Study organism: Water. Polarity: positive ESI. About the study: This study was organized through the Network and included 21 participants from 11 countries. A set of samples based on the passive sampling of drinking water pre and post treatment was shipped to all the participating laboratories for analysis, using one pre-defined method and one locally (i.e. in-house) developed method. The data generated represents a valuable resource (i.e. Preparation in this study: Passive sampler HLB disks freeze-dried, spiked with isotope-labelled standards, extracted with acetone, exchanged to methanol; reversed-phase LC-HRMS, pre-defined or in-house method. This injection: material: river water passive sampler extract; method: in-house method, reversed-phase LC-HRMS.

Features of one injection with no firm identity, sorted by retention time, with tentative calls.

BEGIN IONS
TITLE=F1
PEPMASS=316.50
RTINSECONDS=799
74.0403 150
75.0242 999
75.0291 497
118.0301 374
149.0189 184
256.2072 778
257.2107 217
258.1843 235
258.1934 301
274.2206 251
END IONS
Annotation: Not annotated.

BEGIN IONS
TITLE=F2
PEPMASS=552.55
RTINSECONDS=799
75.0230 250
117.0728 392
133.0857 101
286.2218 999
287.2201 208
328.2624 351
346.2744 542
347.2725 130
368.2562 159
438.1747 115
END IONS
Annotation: By mass alone: 133.0857 C6H13O3+.

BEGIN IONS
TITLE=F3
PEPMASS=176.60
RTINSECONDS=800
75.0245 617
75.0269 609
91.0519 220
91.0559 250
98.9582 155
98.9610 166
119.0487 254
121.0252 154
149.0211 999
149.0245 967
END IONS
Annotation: No annotation.

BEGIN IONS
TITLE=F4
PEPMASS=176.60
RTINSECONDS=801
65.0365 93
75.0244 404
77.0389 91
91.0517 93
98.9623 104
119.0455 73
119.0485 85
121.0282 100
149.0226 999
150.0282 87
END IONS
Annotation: Unknown.

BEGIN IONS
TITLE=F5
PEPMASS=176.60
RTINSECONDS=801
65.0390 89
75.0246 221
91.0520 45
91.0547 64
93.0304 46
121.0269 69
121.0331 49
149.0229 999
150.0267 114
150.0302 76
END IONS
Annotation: Not annotated.

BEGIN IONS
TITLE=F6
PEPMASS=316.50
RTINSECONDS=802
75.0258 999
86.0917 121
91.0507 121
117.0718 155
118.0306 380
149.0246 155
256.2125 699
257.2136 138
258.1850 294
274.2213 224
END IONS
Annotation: Unassigned.

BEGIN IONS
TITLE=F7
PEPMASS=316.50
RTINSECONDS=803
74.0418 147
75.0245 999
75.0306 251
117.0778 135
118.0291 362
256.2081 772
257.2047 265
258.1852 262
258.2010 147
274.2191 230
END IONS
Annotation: No confident match or formula.

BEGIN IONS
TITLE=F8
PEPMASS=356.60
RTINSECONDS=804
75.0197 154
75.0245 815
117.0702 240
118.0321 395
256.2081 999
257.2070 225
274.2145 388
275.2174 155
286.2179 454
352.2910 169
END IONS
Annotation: By mass alone: 117.0702 C9H9+.

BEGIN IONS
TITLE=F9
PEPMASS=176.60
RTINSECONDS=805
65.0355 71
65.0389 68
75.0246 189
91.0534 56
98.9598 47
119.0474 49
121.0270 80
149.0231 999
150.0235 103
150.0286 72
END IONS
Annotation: Unassigned.

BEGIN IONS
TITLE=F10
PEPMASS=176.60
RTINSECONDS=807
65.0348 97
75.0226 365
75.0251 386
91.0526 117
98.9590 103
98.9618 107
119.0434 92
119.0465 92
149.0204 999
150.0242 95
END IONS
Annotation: Unknown.

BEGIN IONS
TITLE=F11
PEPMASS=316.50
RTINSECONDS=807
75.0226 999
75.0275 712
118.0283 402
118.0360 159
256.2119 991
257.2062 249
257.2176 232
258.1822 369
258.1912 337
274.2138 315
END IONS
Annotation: Unknown.

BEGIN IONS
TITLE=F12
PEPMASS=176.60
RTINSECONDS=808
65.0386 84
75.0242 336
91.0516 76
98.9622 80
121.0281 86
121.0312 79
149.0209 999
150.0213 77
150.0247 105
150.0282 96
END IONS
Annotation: Not annotated.

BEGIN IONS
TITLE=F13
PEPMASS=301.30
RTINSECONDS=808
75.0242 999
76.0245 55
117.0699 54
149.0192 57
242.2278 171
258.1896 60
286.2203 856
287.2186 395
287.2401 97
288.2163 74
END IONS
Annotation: Unknown.

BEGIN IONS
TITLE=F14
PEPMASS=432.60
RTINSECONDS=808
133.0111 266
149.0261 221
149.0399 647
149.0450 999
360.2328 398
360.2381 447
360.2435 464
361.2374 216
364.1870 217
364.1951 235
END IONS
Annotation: By mass alone: 149.0450 C5H9O5+.

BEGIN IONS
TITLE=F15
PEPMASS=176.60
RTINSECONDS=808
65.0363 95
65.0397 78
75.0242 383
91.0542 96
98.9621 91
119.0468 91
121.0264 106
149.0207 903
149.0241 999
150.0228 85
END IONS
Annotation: No annotation.

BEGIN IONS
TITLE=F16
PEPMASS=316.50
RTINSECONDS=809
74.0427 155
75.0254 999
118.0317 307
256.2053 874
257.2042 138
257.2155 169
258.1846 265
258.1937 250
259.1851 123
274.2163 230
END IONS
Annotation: No annotation.

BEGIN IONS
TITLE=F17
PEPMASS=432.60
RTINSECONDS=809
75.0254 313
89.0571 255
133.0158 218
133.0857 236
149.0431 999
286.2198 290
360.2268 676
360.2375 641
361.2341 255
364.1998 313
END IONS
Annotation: By mass alone: 133.0857 C6H13O3+.

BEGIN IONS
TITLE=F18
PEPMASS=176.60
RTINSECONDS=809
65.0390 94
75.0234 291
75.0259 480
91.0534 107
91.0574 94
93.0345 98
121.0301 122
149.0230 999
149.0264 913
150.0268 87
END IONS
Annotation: No confident match or formula.

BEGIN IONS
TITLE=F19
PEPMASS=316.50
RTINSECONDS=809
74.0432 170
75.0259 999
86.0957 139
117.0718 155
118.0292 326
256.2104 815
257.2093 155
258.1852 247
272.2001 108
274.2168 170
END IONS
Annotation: No confident match or formula.

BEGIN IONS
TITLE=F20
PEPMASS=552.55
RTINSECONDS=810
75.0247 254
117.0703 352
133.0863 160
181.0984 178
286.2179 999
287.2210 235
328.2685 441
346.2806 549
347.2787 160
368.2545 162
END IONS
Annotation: By mass alone: 133.0863 C6H13O3+, 117.0703 C9H9+.

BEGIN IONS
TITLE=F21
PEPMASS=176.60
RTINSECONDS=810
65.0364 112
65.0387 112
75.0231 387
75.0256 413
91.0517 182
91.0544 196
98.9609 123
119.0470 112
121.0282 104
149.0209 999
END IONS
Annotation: Unassigned.

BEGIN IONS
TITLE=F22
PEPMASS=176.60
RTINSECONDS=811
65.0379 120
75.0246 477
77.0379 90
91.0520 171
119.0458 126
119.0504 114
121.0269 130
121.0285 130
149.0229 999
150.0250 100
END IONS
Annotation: Unknown.

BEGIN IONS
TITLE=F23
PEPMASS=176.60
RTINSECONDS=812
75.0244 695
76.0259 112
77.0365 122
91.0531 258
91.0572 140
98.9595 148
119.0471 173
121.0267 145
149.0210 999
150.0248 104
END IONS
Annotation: Unassigned.

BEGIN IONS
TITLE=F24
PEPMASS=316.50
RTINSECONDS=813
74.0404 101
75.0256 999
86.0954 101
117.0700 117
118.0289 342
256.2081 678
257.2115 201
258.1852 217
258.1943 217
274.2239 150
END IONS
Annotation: No confident match or formula.

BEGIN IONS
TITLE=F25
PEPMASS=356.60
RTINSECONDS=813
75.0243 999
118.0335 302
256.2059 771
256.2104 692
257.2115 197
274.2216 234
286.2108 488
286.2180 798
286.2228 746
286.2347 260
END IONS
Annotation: Unassigned.

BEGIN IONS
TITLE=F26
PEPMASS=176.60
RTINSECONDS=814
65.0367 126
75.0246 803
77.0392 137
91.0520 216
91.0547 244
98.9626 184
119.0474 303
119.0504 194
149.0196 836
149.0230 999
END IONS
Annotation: No confident match or formula.

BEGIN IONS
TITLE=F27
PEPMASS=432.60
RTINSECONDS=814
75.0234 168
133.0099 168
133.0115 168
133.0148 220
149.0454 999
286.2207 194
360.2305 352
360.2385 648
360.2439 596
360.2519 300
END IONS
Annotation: By mass alone: 149.0454 C6H5N4O+.

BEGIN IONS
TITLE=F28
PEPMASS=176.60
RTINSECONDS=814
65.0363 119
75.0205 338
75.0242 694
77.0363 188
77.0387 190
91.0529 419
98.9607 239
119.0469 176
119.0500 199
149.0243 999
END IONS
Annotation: No confident match or formula.

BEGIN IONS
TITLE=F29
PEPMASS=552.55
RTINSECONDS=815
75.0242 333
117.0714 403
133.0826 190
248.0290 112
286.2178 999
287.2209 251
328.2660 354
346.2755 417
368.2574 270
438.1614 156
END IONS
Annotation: Unknown.

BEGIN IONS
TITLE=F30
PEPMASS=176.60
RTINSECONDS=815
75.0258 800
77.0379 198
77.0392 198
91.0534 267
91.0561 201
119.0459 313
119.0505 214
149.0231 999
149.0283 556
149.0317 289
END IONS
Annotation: Unknown.

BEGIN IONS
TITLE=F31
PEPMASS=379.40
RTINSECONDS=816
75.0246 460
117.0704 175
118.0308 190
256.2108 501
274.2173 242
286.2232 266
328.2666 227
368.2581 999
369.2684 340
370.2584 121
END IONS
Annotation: By mass alone: 117.0704 C9H9+.

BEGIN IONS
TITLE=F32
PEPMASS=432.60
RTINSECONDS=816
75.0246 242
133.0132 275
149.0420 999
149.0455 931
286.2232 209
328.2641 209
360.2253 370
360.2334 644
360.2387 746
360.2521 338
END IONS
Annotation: By mass alone: 149.0455 C6H5N4O+.

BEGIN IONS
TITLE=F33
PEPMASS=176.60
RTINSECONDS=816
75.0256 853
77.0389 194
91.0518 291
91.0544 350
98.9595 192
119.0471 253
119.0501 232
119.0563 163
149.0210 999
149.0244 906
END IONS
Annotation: No annotation.

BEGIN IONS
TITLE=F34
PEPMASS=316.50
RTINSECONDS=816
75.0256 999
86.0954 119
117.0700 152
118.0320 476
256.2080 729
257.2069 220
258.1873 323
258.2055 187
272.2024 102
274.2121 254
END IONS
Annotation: Unknown.
